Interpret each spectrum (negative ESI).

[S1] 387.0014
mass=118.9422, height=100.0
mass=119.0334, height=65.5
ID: Ion formula probably C12H12NaO11S-. Another ion of the same compound would help confirm this. Some main peaks are unassigned, so the spectrum may be mixed. The spectrum may be mixed. Elutes at 78 s. Collision energy 30.

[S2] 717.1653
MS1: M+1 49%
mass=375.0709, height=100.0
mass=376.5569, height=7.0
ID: Ion C31H34NaO18-, likely [M+Na-2H]- of C31H36O18; structure open. Another ion of the same compound would help confirm this. (p = 0.72). Elutes at 181 s. Collision energy 30.

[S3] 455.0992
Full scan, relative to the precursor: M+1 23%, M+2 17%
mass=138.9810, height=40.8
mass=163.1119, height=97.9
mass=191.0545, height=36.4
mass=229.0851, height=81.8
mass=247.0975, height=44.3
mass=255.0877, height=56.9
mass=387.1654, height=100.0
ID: The ion is C23H19O10-. Another ion of the same compound would help confirm this. Elutes at 217 s. Collision energy 30.

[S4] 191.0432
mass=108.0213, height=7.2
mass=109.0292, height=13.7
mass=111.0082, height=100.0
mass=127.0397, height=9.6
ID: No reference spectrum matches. No confident formula. By mass alone: 111.0082 C5H3O3-, 109.0292 C6H5O2-. The spectrum may be mixed. Elutes at 39 s. Collision energy 30.

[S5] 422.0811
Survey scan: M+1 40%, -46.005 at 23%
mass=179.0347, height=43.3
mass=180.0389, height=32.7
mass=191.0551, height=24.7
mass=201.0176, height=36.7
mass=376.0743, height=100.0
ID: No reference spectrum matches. No confident formula. Precursor loses CH2O2 to 376.0743. Elutes at 202 s. Collision energy 30.

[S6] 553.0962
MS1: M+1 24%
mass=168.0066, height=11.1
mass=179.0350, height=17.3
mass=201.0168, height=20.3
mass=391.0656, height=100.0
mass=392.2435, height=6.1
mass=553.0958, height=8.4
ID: Ion formula probably C25H22NaO13-. Another ion of the same compound would help confirm this. (p = 0.90). Elutes at 220 s. Collision energy 30.
Assigned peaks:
  168.0066 C7H4O5-•
  179.0350 C9H7O4-
  201.0168 C9H6NaO4-
  553.0958 C25H22NaO13- precursor

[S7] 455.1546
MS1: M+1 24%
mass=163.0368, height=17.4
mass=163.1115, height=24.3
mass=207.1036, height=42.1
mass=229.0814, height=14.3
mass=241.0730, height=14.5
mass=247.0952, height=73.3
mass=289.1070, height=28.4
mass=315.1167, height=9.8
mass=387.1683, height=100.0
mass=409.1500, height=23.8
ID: The ion is C19H28NaO11-. Another ion of the same compound would help confirm this. Elutes at 219 s. Collision energy 30.

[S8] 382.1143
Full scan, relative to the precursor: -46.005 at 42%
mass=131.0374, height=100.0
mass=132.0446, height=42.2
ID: Ion formula probably C17H20NO9-. (p = 0.76). Elutes at 214 s. Collision energy 30.
Assigned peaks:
  131.0374 C8H5NO-•
  132.0446 C8H6NO-

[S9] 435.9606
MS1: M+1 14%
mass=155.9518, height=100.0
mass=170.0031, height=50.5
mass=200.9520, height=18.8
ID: Likely inorganic or metal-containing ion. (p = 0.80). Elutes at 44 s. Collision energy 30.

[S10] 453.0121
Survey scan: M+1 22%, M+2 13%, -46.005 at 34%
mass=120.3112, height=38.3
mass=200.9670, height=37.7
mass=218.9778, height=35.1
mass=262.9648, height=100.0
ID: Likely inorganic or metal-containing ion. (p = 0.80). Elutes at 180 s. Collision energy 30.

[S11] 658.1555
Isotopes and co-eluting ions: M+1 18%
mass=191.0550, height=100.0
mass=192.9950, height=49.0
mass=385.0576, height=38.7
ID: Ion formula probably C26H32N3O15S-. (p = 0.66). Elutes at 85 s. Collision energy 30.
Assigned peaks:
  385.0576 C19H13O9-
Chance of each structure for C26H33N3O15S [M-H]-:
  NC(CCC(=O)NC(CSc1cc(C=CC(=O)OC2CC(O)(C(=O)O)CC(O)C2O)cc(O)c1O)C(=O)NCC(=O)O)C(=O)O (in silico): 0.10
  NC(CCC(=O)NC(CSc1c(C=CC(=O)OC2CC(O)(C(=O)O)CC(O)C2O)ccc(O)c1O)C(=O)NCC(=O)O)C(=O)O (in silico): 0.06
  none of these: 0.84

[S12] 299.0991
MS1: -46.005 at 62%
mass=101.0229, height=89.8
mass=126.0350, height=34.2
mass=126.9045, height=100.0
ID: Ion formula probably C10H19O10-. This scan alone may not settle the call. Some main peaks are unassigned, so the spectrum may be mixed. Elutes at 51 s. Collision energy 30.

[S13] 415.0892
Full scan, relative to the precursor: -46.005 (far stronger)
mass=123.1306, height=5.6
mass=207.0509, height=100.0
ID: The ion is C17H19O12-. Another ion of the same compound would help confirm this. (p = 0.98). Elutes at 134 s. Collision energy 30.
Assigned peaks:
  207.0509 C7H11O7-

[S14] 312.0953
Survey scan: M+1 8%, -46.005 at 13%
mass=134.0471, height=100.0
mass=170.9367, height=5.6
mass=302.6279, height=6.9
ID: Ion formula probably C11H14N5O6-. This scan alone may not settle the call. (p = 0.90). Elutes at 47 s. Collision energy 30.
Assigned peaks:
  134.0471 C5H4N5- (C6H10O6 lost)

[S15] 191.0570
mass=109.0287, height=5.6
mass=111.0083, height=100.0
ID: [M-H]- of C7H12O6; best candidate, uncertain: Quinic acid, O=C(O)C1(O)CC(O)C(O)C(O)C1. (p = 0.56) The spectrum may be mixed. Elutes at 43 s. Collision energy 30.
Assigned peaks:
  109.0287 C6H5O2- (CH6O4 lost)
  111.0083 C5H3O3- (C2H8O3 lost)
Chance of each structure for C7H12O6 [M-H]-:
  Quinic acid, O=C(O)C1(O)CC(O)C(O)C(O)C1: 0.56
  none of these: 0.44

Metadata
Organism or sample type: Ipomoea batatas
MS platform: Shimadzu LCMS-9030
Strain: Atacama
Material: leaves
Extract: 80% methanol
Method: reversed-phase C18, negative mode, Shimadzu LCMS-9030 qTOF
Sample: sample source: leaves Biological Replication
Dataset: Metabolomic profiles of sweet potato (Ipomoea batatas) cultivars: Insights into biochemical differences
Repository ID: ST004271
